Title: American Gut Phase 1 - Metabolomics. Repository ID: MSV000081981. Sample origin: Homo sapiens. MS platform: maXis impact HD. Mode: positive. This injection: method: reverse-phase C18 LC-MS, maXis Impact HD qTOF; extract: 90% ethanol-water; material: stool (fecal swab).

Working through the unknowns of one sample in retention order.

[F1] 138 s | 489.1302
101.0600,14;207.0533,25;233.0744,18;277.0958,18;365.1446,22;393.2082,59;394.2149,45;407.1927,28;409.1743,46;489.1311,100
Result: Precursor loses SO3 to 409.1743. Low-mass fragments fit 101.0600 C5H9O2+. No formula scored well. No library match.

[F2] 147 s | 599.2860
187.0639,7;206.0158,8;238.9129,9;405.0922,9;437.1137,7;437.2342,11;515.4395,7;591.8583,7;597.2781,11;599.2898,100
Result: Precursor loses C6H10O5 to 437.2342. Best ion formula, uncertain: C24H48NaO15+. This ion alone may not settle the call.

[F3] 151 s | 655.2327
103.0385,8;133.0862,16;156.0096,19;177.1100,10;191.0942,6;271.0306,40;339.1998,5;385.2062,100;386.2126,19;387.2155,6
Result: Low-mass fragments fit 103.0385 C4H7O3+. No formula scored well. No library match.

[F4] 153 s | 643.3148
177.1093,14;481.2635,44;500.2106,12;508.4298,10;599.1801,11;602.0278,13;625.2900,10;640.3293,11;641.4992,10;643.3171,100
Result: Precursor loses C6H10O5 to 481.2635. Best ion formula, uncertain: C26H52NaO16+. A better scan would help confirm this.

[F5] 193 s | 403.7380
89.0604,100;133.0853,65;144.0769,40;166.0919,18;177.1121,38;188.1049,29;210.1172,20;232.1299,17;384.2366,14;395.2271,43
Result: Low-mass fragments fit 89.0604 C4H9O2+. Commonly read as 89.0604 (polyethylene glycol unit), though other structures fit. No formula scored well. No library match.

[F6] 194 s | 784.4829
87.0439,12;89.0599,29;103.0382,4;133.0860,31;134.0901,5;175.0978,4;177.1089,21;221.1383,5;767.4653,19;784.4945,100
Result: Low-mass fragments fit 103.0382 C4H7O3+, 89.0599 C4H9O2+, 87.0439 C4H7O2+. Commonly read as 89.0599 (polyethylene glycol unit), though other structures fit. No formula scored well. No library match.

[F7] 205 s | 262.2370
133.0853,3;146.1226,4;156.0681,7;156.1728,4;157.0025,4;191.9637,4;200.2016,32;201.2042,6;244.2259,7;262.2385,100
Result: Precursor loses H2O to 244.2259. Best ion formula, uncertain: C14H32NO3+.

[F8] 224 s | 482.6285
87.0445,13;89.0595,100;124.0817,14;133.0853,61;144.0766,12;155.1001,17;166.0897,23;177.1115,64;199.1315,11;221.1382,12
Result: Low-mass fragments fit 89.0595 C4H9O2+, 87.0445 C4H7O2+. Commonly read as 89.0595 (polyethylene glycol unit), though other structures fit. No formula scored well. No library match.

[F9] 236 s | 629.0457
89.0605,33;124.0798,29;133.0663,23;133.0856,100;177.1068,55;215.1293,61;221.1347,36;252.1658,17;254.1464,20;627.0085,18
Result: Low-mass fragments fit 89.0605 C4H9O2+. Commonly read as 89.0605 (polyethylene glycol unit), though other structures fit. No formula scored well. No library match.

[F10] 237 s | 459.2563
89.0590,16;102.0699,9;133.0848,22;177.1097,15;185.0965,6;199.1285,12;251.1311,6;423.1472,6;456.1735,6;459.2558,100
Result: Low-mass fragments fit 89.0590 C4H9O2+. Commonly read as 89.0590 (polyethylene glycol unit), though other structures fit. No formula scored well. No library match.

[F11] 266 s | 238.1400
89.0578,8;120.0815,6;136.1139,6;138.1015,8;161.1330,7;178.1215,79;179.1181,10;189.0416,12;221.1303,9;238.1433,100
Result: Low-mass fragments fit 161.1330 C12H17+. No formula scored well. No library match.

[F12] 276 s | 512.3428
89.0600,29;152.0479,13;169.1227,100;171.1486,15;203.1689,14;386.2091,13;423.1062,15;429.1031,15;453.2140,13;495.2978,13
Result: Low-mass fragments fit 169.1227 C10H17O2+, 89.0600 C4H9O2+. Commonly read as 89.0600 (polyethylene glycol unit), though other structures fit. No formula scored well. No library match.

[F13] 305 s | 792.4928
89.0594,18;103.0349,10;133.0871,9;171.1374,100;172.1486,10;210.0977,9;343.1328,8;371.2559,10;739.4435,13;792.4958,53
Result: Likely formula C36H70O17 ([M+NH4]+, ion C36H74NO17+). Class: Carboxylic acids and derivatives. A better scan would help confirm this.

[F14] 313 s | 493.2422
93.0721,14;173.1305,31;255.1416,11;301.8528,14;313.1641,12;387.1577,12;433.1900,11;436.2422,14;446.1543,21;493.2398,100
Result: Best ion formula, uncertain: C24H38NaO9+. A better scan would help confirm this.

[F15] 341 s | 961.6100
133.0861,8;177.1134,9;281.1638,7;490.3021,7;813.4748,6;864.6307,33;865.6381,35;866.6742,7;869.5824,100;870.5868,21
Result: No formula scored well. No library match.

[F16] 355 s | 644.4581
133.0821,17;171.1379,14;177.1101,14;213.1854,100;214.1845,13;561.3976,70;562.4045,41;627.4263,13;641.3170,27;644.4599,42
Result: Likely formula C31H62O12 ([M+NH4]+, ion C31H66NO12+). A better scan would help confirm this.
Ranked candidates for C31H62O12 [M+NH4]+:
CCCCCCCCCCC(=O)OCCOCCOCCOCCOCCOCCOCCOCCOCCOCCO (in silico), p=0.17
other, p=0.83

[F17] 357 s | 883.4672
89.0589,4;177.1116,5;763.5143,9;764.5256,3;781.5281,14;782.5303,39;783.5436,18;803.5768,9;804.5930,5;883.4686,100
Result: Low-mass fragments fit 89.0589 C4H9O2+. No formula scored well. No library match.

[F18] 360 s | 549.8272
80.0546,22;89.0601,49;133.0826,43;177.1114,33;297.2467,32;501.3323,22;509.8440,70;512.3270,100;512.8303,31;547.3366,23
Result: Low-mass fragments fit 89.0601 C4H9O2+. Commonly read as 89.0601 (polyethylene glycol unit), though other structures fit. No formula scored well. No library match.

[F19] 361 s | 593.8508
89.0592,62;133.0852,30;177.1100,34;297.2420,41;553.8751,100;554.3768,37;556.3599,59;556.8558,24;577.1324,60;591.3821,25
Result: Low-mass fragments fit 89.0592 C4H9O2+. Commonly read as 89.0592 (polyethylene glycol unit), though other structures fit. No formula scored well. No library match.

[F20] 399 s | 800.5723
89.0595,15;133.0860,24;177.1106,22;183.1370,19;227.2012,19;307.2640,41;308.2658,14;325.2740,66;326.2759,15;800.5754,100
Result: Best ion formula, uncertain: C48H79O9+. What was isolated is the M+1 isotope of that ion.

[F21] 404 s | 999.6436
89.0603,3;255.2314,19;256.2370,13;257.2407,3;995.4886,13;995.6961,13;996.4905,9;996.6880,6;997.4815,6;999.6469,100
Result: Best ion formula, uncertain: C48H96NaO19+. This ion alone may not settle the call.

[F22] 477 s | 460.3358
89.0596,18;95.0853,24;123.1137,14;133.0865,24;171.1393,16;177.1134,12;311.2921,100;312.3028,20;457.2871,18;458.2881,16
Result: Low-mass fragments fit 95.0853 C7H11+, 89.0596 C4H9O2+. Commonly read as 89.0596 (polyethylene glycol unit), though other structures fit. No formula scored well. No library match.

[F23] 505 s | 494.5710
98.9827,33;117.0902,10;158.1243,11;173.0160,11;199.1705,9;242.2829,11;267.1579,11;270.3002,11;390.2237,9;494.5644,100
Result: No formula scored well. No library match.

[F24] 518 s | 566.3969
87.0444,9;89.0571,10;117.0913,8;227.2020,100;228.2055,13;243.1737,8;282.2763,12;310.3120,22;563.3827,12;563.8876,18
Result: Low-mass fragments fit 117.0913 C6H13O2+, 87.0444 C4H7O2+. No formula scored well. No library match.

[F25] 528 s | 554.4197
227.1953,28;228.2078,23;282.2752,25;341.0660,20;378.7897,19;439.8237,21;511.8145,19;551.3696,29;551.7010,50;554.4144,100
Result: No formula scored well. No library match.

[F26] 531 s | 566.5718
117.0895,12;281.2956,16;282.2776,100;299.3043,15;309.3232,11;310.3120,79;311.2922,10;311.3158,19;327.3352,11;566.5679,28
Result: Best ion formula, uncertain: C36H73N2O2+. What was isolated is the M+1 isotope of that ion.

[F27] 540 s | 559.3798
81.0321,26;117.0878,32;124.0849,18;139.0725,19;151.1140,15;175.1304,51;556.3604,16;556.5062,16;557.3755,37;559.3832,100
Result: No formula scored well. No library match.

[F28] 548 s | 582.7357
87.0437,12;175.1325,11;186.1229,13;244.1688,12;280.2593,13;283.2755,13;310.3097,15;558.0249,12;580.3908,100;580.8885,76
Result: Low-mass fragments fit 87.0437 C4H7O2+. No formula scored well. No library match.

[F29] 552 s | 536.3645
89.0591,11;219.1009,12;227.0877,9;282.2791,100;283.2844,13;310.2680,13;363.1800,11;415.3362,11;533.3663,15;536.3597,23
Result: Low-mass fragments fit 89.0591 C4H9O2+. No formula scored well. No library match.

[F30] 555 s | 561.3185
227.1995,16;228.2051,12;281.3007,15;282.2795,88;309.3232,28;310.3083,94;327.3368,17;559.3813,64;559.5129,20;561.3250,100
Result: No formula scored well. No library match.

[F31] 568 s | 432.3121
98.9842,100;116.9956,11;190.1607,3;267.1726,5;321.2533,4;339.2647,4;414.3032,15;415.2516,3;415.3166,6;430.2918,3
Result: Best ion formula, uncertain: C26H42NO4+. A better scan would help confirm this. Some main peaks are unassigned, so the spectrum may be mixed.

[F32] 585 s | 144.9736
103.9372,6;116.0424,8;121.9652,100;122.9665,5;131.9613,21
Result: Reads as inorganic or metal-containing ion.

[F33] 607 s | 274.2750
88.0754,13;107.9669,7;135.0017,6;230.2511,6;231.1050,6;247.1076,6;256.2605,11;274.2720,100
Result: Best ion formula, uncertain: C16H36NO2+.

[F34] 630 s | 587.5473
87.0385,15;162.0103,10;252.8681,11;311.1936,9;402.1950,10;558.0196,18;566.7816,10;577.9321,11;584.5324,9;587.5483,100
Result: Best ion formula, uncertain: C36H72N2NaO2+. This ion alone may not settle the call.

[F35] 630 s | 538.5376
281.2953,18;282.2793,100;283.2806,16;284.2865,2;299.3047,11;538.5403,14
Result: [M+H]+ of C34H68N2O2; a weak lead is N-[2-(hexadecanoylamino)ethyl]hexadecanamide, CCCCCCCCCCCCCCCC(=O)NCCNC(=O)CCCCCCCCCCCCCCC or something close to it. Class: Fatty Acyls. What was isolated is the M+1 isotope of that ion.
